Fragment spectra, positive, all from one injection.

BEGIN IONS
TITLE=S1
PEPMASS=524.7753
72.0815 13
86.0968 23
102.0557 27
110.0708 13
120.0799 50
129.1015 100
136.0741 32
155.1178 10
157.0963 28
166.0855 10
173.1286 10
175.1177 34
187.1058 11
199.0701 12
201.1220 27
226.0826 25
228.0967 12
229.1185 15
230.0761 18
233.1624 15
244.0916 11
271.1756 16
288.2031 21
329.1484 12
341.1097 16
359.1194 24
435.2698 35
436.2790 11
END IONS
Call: Low-mass fragments fit 102.0557 C4H8NO2+, 86.0968 C5H12N+, 72.0815 C4H10N+. No confident formula. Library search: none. Eluted at 3.3 min.

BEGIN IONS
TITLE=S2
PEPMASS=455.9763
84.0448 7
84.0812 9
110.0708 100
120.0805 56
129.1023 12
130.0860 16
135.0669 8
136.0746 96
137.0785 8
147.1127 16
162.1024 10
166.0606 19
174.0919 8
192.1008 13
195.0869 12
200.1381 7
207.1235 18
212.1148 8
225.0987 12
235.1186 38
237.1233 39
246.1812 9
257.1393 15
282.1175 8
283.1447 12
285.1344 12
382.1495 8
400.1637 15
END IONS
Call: Low-mass fragments fit 84.0812 C5H10N+, 84.0448 C4H6NO+. No confident formula. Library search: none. Eluted at 3.4 min.

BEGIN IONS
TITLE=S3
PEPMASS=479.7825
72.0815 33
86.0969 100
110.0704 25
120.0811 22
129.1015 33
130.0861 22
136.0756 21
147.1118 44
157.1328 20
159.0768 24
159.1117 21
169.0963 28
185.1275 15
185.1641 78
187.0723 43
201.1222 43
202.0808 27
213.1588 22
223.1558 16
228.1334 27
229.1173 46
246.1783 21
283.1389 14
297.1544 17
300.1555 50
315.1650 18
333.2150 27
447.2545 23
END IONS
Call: Low-mass fragments fit 147.1118 C6H15N2O2+, 120.0811 C8H10N+, 86.0969 C5H12N+, 72.0815 C4H10N+. No confident formula. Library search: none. Eluted at 3.2 min.

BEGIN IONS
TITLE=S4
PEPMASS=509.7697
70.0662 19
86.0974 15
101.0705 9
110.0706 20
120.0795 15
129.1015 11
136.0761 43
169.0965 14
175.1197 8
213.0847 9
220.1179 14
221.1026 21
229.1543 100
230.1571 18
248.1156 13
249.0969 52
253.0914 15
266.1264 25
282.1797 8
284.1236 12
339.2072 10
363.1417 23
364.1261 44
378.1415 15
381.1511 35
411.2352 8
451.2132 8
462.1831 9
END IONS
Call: Low-mass fragments fit 101.0705 C4H9N2O+, 86.0974 C5H12N+, 70.0662 C4H8N+. No confident formula. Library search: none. Eluted at 3.2 min.

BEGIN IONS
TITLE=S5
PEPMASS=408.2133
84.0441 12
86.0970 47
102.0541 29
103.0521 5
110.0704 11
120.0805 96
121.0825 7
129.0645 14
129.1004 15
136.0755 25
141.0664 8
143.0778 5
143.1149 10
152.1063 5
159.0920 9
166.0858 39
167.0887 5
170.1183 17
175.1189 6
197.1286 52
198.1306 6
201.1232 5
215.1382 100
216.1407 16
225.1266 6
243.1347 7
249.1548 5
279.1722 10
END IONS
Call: Tentatively Glu-Ile-Phe, CCC(C)C(NC(=O)C(N)CCC(=O)O)C(=O)NC(Cc1ccccc1)C(=O)O or a related isomer (C20H29N3O6, [M+H]+). Likely class: Polypeptides. Eluted at 3.3 min.
Chance of each structure for C20H29N3O6 [M+H]+: Glu-Leu-Phe, CC(C)CC(NC(=O)C(N)CCC(=O)O)C(=O)NC(Cc1ccccc1)C(=O)O: 30% | Glu-Ile-Phe, CCC(C)C(NC(=O)C(N)CCC(=O)O)C(=O)NC(Cc1ccccc1)C(=O)O: 28% | other: 42%
Fragment ions: 84.0441: C4H6NO+ | 86.0970: C5H12N+ | 102.0541: C4H8NO2+ | 110.0704: C5H8N3+ | 120.0805: C8H10N+ | 129.0645: C5H9N2O2+ | 136.0755: C8H10NO+ | 141.0664: C6H9N2O2+ | 152.1063: C9H14NO+ | 159.0920: C10H11N2+ | 166.0858: C9H12NO2+ | 170.1183: C9H16NO2+ | 197.1286: C10H17N2O2+ | 201.1232: C9H17N2O3+ | 215.1382: C10H19N2O3+ | 225.1266: C16H17O+ | 243.1347: C11H19N2O4+

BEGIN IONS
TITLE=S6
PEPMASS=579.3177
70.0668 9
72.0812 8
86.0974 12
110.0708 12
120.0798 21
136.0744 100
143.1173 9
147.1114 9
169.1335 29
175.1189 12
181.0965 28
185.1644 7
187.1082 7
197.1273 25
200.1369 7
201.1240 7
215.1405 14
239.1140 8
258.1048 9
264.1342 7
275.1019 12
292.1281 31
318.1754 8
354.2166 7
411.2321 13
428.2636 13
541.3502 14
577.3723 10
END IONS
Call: Tentative composition C24H47N6O8S+. Another ion of the same compound would help confirm this. Eluted at 3.2 min.
Fragment ions: 72.0812: C4H10N+ | 86.0974: C5H12N+ | 110.0708: C5H8N3+ | 120.0798: C8H10N+ | 143.1173: C7H15N2O+ | 169.1335: C9H17N2O+ | 175.1189: C6H15N4O2+ | 181.0965: C9H13N2O2+ | 185.1644: C10H21N2O+ | 187.1082: C8H15N2O3+ | 197.1273: C10H17N2O2+ | 201.1240: C9H17N2O3+ | 215.1405: C10H19N2O3+ | 264.1342: C13H18N3O3+ | 292.1281: C14H18N3O4+

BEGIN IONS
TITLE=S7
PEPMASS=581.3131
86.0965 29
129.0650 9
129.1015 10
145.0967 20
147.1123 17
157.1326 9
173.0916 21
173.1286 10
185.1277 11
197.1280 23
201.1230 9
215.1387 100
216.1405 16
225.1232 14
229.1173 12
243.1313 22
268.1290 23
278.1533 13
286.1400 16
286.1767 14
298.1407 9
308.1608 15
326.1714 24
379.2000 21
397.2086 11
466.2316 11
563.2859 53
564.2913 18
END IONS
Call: Low-mass fragments fit 86.0965 C5H12N+. No confident formula. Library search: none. Eluted at 3.2 min.

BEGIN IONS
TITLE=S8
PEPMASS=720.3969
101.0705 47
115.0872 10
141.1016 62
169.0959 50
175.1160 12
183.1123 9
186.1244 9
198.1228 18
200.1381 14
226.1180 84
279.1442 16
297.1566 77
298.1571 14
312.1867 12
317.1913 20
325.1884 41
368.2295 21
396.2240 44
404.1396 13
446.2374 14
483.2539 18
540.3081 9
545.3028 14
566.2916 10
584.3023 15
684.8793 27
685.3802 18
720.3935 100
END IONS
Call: Low-mass fragments fit 115.0872 C5H11N2O+, 101.0705 C4H9N2O+. No confident formula. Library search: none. Eluted at 3.3 min.

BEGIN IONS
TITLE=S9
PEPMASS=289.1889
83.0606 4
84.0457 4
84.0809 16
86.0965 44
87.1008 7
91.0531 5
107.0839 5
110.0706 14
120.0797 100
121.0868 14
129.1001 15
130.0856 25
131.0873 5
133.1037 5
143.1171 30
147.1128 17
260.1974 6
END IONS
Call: Low-mass fragments fit 86.0965 C5H12N+, 84.0809 C5H10N+. Formula candidates: C17H25N2O2+ 0.28. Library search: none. Eluted at 3.3 min.

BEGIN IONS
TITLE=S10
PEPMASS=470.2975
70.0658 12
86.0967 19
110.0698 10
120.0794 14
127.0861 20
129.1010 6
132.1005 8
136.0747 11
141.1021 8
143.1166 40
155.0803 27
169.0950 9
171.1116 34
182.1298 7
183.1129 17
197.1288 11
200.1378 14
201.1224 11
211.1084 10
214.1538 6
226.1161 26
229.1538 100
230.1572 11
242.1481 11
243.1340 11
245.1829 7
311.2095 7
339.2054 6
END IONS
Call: C22H40N5O6+; most likely C22H39N5O6 as [M+H]+. No structure assigned. Eluted at 3.3 min.
Fragment ions: 70.0658: C4H8N+ | 86.0967: C5H12N+ | 110.0698: C5H8N3+ | 120.0794: C8H10N+ | 127.0861: C6H11N2O+ | 129.1010: C6H13N2O+ | 136.0747: C8H10NO+ | 141.1021: C7H13N2O+ | 143.1166: C7H15N2O+ | 155.0803: C7H11N2O2+ | 171.1116: C8H15N2O2+ | 183.1129: C9H15N2O2+ | 197.1288: C10H17N2O2+ | 200.1378: C9H18N3O2+ | 201.1224: C9H17N2O3+ | 211.1084: C10H15N2O3+ | 214.1538: C10H20N3O2+ | 229.1538: C11H21N2O3+ | 242.1481: C11H20N3O3+ | 243.1340: C11H19N2O4+

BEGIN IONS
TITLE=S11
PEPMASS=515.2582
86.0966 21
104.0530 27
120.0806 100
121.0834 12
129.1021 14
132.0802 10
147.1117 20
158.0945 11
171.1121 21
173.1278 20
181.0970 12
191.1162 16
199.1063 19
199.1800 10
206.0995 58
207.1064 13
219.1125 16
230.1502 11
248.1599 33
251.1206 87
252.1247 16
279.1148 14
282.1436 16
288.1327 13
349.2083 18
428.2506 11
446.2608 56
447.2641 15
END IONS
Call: Low-mass fragments fit 147.1117 C6H15N2O2+, 120.0806 C8H10N+, 86.0966 C5H12N+. No confident formula. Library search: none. Eluted at 3.4 min.

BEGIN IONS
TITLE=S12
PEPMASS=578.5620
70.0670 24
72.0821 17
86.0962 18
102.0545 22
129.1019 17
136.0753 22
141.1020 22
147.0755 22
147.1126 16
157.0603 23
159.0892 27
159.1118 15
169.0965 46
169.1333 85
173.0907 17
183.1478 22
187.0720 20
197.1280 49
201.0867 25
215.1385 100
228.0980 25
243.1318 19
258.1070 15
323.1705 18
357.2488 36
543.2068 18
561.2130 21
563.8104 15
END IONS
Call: Low-mass fragments fit 102.0545 C4H8NO2+, 86.0962 C5H12N+, 72.0821 C4H10N+. No confident formula. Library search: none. Eluted at 3.3 min.

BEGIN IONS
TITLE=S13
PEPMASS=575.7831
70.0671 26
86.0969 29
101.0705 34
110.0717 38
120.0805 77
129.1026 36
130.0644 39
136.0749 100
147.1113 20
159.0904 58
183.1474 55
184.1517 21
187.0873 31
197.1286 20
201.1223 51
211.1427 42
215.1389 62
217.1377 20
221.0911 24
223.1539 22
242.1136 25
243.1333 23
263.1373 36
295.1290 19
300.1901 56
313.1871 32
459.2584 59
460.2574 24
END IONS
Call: Low-mass fragments fit 147.1113 C6H15N2O2+, 101.0705 C4H9N2O+, 86.0969 C5H12N+. No confident formula. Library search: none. Eluted at 3.3 min.

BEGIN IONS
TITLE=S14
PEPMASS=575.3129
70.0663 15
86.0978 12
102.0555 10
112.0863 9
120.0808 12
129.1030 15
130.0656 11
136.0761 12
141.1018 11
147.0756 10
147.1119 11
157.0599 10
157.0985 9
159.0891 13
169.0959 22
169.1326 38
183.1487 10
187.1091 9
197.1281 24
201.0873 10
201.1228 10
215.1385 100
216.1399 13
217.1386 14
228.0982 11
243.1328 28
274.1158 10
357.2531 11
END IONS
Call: Low-mass fragments fit 130.0656 C9H8N+, 120.0808 C8H10N+, 102.0555 C4H8NO2+, 86.0978 C5H12N+, 70.0663 C4H8N+. No confident formula. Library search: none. Eluted at 3.3 min.

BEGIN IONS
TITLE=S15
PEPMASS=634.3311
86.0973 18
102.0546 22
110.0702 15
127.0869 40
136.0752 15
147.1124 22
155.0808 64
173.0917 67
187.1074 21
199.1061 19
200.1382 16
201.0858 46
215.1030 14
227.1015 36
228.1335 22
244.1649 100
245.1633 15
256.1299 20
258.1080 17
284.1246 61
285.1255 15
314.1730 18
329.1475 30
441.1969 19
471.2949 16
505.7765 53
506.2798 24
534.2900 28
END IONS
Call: Tentative composition C30H45N6O9+. The selected precursor is its M+1 isotope peak. Eluted at 3.2 min.

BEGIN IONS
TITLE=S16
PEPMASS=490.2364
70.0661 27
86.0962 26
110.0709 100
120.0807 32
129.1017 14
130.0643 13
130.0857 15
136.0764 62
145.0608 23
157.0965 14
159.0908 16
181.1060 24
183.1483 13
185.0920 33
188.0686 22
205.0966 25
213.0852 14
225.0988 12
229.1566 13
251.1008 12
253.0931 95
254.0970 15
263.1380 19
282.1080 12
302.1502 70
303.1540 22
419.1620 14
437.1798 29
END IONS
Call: Low-mass fragments fit 120.0807 C8H10N+, 86.0962 C5H12N+, 70.0661 C4H8N+. No confident formula. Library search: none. Eluted at 3.4 min.

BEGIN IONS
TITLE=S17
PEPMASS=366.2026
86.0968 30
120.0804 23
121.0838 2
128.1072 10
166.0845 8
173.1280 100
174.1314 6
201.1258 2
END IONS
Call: Tentatively Ser-Leu-Phe, CC(C)CC(NC(=O)C(N)CO)C(=O)NC(Cc1ccccc1)C(=O)O or a related isomer (C18H27N3O5, [M+H]+). Likely class: Polypeptides. Eluted at 3.3 min.
Chance of each structure for C18H27N3O5 [M+H]+: Ser-Leu-Phe, CC(C)CC(NC(=O)C(N)CO)C(=O)NC(Cc1ccccc1)C(=O)O: 26% | Ser-Ile-Phe, CCC(C)C(NC(=O)C(N)CO)C(=O)NC(Cc1ccccc1)C(=O)O: 7% | other: 67%
Fragment ions: 86.0968: C5H12N+ | 120.0804: C8H10N+ | 128.1072: C7H14NO+ | 166.0845: C9H12NO2+ | 173.1280: C8H17N2O2+

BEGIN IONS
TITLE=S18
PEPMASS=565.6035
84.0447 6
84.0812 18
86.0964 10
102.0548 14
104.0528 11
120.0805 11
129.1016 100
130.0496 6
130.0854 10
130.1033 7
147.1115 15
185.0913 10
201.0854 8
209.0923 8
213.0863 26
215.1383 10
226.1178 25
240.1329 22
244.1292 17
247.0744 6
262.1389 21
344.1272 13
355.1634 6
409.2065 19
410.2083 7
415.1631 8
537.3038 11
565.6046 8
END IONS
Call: Low-mass fragments fit 147.1115 C6H15N2O2+, 102.0548 C4H8NO2+, 86.0964 C5H12N+, 84.0812 C5H10N+, 84.0447 C4H6NO+. No confident formula. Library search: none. Eluted at 3.3 min.

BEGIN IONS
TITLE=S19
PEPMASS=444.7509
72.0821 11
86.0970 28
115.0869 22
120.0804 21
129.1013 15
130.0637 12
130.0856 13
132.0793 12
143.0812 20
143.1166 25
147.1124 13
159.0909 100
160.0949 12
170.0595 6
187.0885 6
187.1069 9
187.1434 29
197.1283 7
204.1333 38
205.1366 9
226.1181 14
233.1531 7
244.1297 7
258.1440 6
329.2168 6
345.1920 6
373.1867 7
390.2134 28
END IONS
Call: Low-mass fragments fit 115.0869 C5H11N2O+, 86.0970 C5H12N+, 72.0821 C4H10N+. No confident formula. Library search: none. Eluted at 3.3 min.

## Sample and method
Sample origin: Mus musculus
MS platform: impact
Preparation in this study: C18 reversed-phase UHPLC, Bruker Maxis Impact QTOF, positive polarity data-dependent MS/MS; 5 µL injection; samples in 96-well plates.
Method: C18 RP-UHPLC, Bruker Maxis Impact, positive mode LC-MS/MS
Keywords: GNPS, Metabolomics, mus musculus
Accession: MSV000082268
